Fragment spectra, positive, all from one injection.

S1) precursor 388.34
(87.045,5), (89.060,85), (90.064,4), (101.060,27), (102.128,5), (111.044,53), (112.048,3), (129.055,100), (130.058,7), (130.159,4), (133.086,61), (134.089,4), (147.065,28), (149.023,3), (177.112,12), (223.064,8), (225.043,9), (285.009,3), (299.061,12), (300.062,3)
Small ions: 129.055 C6H9O3+, 111.044 C6H7O2+, 101.060 C5H9O2+, 89.060 C4H9O2+, 87.045 C4H7O2+. tR 66.9 min.

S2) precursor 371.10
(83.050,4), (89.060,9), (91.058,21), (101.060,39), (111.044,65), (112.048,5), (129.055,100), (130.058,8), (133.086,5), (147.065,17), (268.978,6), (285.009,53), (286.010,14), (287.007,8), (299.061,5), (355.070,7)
Small ions: 129.055 C6H9O3+, 111.044 C6H7O2+, 101.060 C5H9O2+, 89.060 C4H9O2+. tR 66.9 min.

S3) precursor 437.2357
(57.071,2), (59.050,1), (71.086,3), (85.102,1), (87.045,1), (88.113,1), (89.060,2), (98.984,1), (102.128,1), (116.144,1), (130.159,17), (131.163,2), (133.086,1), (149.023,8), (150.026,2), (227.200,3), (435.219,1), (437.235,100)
Small ions: 130.159 C8H20N+, 89.060 C4H9O2+, 88.113 C5H14N+, 85.102 C6H13+, 71.086 C5H11+, 59.050 C3H7O+, 57.071 C4H9+. tR 66.9 min.

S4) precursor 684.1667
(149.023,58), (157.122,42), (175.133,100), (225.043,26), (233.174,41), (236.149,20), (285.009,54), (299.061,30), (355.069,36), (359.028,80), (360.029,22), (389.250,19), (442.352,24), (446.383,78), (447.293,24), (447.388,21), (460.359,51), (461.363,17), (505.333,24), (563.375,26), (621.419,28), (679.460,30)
Reads as siloxane background ion. This scan alone may not settle the call. Estimated probability 0.93. tR 66.9 min.

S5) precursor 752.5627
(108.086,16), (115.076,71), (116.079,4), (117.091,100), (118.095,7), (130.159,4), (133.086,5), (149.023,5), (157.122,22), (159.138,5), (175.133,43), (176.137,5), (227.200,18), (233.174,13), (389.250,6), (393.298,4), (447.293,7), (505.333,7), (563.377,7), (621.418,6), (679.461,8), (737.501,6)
Small ions: 117.091 C6H13O2+, 115.076 C6H11O2+. tR 66.9 min.

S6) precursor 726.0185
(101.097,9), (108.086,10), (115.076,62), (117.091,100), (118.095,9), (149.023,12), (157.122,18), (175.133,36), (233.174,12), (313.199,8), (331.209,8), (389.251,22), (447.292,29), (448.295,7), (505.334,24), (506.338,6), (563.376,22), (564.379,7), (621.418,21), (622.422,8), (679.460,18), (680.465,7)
Small ions: 117.091 C6H13O2+, 115.076 C6H11O2+, 101.097 C6H13O+. tR 66.9 min.

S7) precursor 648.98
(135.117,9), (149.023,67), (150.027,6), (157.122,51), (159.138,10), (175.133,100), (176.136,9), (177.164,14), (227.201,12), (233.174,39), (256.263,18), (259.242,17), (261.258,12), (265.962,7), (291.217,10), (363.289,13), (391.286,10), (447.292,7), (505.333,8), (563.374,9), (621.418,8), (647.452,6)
Small ions: 135.117 C10H15+. tR 66.9 min.

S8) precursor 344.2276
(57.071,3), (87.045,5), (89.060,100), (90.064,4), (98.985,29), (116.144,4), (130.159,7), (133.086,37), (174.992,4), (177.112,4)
Small ions: 130.159 C8H20N+, 89.060 C4H9O2+. tR 66.9 min.

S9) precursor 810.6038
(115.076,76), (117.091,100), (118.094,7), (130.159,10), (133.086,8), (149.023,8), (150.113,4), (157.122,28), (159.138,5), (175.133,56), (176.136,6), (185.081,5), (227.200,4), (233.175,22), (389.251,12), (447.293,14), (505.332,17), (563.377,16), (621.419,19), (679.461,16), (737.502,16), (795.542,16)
Small ions: 130.159 C8H20N+, 117.091 C6H13O2+, 115.076 C6H11O2+. tR 66.9 min.

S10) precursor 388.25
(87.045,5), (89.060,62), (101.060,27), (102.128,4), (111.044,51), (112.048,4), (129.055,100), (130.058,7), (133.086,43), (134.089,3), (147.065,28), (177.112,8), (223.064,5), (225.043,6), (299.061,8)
Small ions: 129.055 C6H9O3+, 111.044 C6H7O2+, 101.060 C5H9O2+, 89.060 C4H9O2+. tR 67.0 min.

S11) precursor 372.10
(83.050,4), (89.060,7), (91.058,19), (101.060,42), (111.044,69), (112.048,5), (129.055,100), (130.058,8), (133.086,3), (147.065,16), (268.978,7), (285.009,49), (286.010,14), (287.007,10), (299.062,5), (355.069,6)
Small ions: 129.055 C6H9O3+, 111.044 C6H7O2+, 101.060 C5H9O2+, 89.060 C4H9O2+. tR 67.0 min.

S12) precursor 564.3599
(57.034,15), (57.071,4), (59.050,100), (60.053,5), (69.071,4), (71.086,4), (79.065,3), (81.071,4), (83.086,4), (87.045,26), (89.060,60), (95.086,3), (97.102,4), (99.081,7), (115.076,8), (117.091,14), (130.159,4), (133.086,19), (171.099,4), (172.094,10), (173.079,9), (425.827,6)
Small ions: 117.091 C6H13O2+, 115.076 C6H11O2+, 99.081 C6H11O+, 89.060 C4H9O2+, 87.045 C4H7O2+, 59.050 C3H7O+. tR 67.0 min.

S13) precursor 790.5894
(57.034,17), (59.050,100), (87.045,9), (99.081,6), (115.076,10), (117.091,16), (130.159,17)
Small ions: 130.159 C8H20N+, 117.091 C6H13O2+, 115.076 C6H11O2+, 99.081 C6H11O+, 87.045 C4H7O2+, 59.050 C3H7O+. tR 67.0 min.

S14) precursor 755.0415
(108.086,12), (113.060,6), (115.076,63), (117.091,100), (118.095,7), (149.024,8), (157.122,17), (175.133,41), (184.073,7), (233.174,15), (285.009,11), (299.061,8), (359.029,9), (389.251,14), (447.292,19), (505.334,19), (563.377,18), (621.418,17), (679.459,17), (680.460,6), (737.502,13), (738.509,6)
Small ions: 117.091 C6H13O2+, 115.076 C6H11O2+, 113.060 C6H9O2+. tR 67.0 min.

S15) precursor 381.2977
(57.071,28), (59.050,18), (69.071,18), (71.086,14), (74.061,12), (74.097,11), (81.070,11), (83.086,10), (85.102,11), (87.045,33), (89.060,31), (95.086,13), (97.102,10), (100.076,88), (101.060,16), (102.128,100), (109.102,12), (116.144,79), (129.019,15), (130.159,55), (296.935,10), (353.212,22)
Small ions: 130.159 C8H20N+, 129.019 C5H5O4+, 116.144 C7H18N+, 109.102 C8H13+, 102.128 C6H16N+, 101.060 C5H9O2+, 100.076 C5H10NO+, 97.102 C7H13+, 95.086 C7H11+, 89.060 C4H9O2+, 87.045 C4H7O2+, 85.102 C6H13+, 83.086 C6H11+, 81.070 C6H9+, 74.097 C4H12N+, 74.061 C3H8NO+, 71.086 C5H11+, 69.071 C5H9+, 59.050 C3H7O+. tR 67.0 min.

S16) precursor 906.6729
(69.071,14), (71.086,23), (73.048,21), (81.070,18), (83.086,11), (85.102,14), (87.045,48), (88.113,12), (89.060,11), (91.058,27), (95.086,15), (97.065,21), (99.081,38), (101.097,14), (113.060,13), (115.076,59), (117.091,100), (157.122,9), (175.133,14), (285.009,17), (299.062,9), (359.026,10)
Small ions: 117.091 C6H13O2+, 115.076 C6H11O2+, 113.060 C6H9O2+, 101.097 C6H13O+, 99.081 C6H11O+, 97.065 C6H9O+, 95.086 C7H11+, 89.060 C4H9O2+, 88.113 C5H14N+, 87.045 C4H7O2+, 85.102 C6H13+, 83.086 C6H11+, 81.070 C6H9+, 71.086 C5H11+, 69.071 C5H9+. tR 67.0 min.

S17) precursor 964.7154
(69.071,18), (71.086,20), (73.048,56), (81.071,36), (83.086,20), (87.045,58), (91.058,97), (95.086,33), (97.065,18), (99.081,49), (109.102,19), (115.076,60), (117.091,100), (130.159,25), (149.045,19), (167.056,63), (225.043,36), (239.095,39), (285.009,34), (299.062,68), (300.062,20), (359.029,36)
Small ions: 130.159 C8H20N+, 117.091 C6H13O2+, 115.076 C6H11O2+, 109.102 C8H13+, 99.081 C6H11O+, 97.065 C6H9O+, 95.086 C7H11+, 87.045 C4H7O2+, 83.086 C6H11+, 81.071 C6H9+, 71.086 C5H11+, 69.071 C5H9+. tR 67.1 min.

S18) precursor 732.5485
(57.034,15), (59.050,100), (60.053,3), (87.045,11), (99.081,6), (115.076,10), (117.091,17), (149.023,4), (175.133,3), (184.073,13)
Small ions: 117.091 C6H13O2+, 115.076 C6H11O2+, 99.081 C6H11O+, 87.045 C4H7O2+, 59.050 C3H7O+. tR 67.1 min.

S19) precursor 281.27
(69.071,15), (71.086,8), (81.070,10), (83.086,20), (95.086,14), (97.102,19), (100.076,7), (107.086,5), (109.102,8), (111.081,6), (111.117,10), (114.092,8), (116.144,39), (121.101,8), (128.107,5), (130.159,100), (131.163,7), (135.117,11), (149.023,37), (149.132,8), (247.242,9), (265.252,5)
Small ions: 130.159 C8H20N+, 116.144 C7H18N+, 81.070 C6H9+, 71.086 C5H11+, 69.071 C5H9+. tR 67.1 min.

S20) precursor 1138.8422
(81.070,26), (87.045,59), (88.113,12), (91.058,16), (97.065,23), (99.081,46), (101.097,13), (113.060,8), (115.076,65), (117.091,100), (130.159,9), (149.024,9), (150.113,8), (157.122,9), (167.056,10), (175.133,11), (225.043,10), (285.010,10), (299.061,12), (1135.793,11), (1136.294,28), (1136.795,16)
Small ions: 150.113 C6H16NO3+, 130.159 C8H20N+, 117.091 C6H13O2+, 115.076 C6H11O2+, 113.060 C6H9O2+, 101.097 C6H13O+, 99.081 C6H11O+, 97.065 C6H9O+, 88.113 C5H14N+, 87.045 C4H7O2+, 81.070 C6H9+. tR 67.1 min.

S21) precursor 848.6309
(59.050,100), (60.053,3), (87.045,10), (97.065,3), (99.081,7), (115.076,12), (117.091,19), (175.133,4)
Small ions: 117.091 C6H13O2+, 115.076 C6H11O2+, 99.081 C6H11O+, 87.045 C4H7O2+, 59.050 C3H7O+. tR 67.2 min.

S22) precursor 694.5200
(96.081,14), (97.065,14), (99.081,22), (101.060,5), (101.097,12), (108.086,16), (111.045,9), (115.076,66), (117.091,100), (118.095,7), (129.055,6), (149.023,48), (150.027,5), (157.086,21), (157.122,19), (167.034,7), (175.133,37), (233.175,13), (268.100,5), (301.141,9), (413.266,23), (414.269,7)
Small ions: 129.055 C6H9O3+, 117.091 C6H13O2+, 115.076 C6H11O2+, 111.045 C6H7O2+, 101.097 C6H13O+, 99.081 C6H11O+, 97.065 C6H9O+, 96.081 C6H10N+. tR 67.2 min.

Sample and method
Organism or sample type: Entotheonella (enriched from Theonella swinhoei)
MS platform: Q Exactive
Data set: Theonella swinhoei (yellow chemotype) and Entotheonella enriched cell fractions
